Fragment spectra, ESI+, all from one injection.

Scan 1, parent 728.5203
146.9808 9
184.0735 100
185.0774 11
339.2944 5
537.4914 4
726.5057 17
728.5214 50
Ion C40H75NO8P+, likely [M+H]+ of C40H74NO8P; structure open. Likely class: Glycerophospholipids. tR 12.5 min.
Peak assignments: 728.5214 C40H75NO8P+ (precursor) | 537.4914 C34H65O4+ loss of C6H10NO4P

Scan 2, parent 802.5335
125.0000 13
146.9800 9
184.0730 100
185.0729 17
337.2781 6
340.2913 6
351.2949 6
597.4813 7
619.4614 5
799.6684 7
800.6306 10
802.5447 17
Best ion formula, uncertain: C44H78NNaO8P+. Likely class: Glycerophospholipids. tR 12.5 min.

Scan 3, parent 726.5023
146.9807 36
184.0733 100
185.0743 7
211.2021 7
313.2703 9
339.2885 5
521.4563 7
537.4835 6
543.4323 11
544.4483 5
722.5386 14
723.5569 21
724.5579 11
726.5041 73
A weak lead: PC 32:4, C40H72NO8P, [M+H]+. A better scan would help confirm this. tR 12.6 min.
Peak assignments: 726.5041 C40H73NO8P+ (precursor) | 521.4563 C33H61O4+ | 339.2885 C21H39O3+ | 313.2703 C19H37O3+

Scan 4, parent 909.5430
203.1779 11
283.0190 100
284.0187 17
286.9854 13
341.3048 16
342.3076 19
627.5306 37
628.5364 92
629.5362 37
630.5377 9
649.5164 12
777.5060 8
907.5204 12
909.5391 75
A weak lead: PI 38:4, C47H83O13P, [M+Na]+. tR 12.6 min.
Peak assignments: 909.5391 C47H83NaO13P+ (precursor) | 341.3048 C21H41O3+

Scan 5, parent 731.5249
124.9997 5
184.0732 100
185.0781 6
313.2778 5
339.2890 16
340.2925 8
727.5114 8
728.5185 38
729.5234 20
Best ion formula, uncertain: C39H76N2O8P+. tR 12.6 min.

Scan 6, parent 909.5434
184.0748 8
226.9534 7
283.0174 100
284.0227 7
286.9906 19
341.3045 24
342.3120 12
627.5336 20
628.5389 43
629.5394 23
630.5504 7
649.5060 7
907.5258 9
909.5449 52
A weak lead: PI 38:4, C47H83O13P, [M+Na]+. tR 12.7 min.
Peak assignments: 909.5449 C47H83NaO13P+ (precursor) | 341.3045 C21H41O3+

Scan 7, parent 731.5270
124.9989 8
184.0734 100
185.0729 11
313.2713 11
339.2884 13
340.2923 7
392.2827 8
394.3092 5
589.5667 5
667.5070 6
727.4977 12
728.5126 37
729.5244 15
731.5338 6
Best ion formula, uncertain: C39H76N2O8P+. tR 12.7 min.
Peak assignments: 731.5338 C39H76N2O8P+ (precursor) | 589.5667 C38H73N2O2+ loss of CH3O6P | 313.2713 C19H37O3+

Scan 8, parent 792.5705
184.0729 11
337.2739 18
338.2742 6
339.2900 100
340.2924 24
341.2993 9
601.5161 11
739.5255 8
Ion C42H83NO10P+, likely [M+NH4]+ of C42H79O10P; structure open. Likely class: Glycerophospholipids. tR 12.7 min.
Peak assignments: 739.5255 C42H76O8P+ loss of 2 H2O + NH3 | 339.2900 C21H39O3+ | 337.2739 C21H37O3+

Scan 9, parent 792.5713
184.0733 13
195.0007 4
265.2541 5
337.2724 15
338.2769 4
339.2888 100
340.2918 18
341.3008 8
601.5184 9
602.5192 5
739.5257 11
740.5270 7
Ion C42H83NO10P+, likely [M+NH4]+ of C42H79O10P; structure open. Likely class: Glycerophospholipids. tR 12.8 min.
Peak assignments: 740.5270 C41H75NO8P+ loss of CH8O2 | 739.5257 C42H76O8P+ loss of 2 H2O + NH3 | 601.5184 C39H69O4+ loss of C3H14NO6P | 339.2888 C21H39O3+ | 337.2724 C21H37O3+ | 265.2541 C18H33O+

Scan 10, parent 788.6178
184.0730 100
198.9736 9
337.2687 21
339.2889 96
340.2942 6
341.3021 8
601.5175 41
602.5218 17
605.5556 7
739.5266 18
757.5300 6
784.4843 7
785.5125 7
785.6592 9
Ion C44H87NO8P+, likely [M+H]+ of C44H86NO8P; structure open. Likely class: Glycerophospholipids. tR 12.8 min.
Peak assignments: 605.5556 C39H73O4+ loss of C5H14NO4P | 341.3021 C21H41O3+ | 339.2889 C21H39O3+

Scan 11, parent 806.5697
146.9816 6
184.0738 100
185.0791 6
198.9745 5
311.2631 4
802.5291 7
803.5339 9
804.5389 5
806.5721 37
Likely the lipid PC 38:6 (C46H80NO8P, [M+H]+). tR 12.8 min.

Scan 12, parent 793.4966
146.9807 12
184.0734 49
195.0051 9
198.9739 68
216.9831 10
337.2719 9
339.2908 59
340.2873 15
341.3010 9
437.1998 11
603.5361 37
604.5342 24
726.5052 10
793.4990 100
No confident formula. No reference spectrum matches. tR 12.9 min.

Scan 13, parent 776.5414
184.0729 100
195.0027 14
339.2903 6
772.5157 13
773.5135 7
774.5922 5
A weak lead: PS 35:1, C41H78NO10P, [M+H]+. A better scan would help confirm this. tR 13.0 min.
Peak assignments: 339.2903 C21H39O3+

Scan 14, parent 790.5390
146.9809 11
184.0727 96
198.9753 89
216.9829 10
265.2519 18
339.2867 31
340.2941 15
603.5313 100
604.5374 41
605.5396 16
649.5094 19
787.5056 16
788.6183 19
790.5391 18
No confident formula. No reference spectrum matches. tR 13.0 min.

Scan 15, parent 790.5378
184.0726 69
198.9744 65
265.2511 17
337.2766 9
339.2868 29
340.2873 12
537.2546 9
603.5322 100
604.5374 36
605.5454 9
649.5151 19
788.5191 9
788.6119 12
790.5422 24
Best ion formula, uncertain: C45H77NO8P+. The call may need more than this one scan. tR 13.0 min.
Peak assignments: 790.5422 C45H77NO8P+ (precursor) | 339.2868 C21H39O3+ | 265.2511 C18H33O+

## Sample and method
Organism: Homo sapiens
MS platform: maXis
Study design: Explanted lungs from three cystic fibrosis patients were sectioned and the tissue pieces extracted for untargeted LC-MS/MS metabolomics. The aim was to map the chemical environments, including drugs and microbial metabolites, within and between lungs.
Material: lung tissue
Clinical group: cystic fibrosis
Extract: ethyl acetate:methanol:water 2:2:1
Project: Cystic Fibrosis Human lung tissue
MassIVE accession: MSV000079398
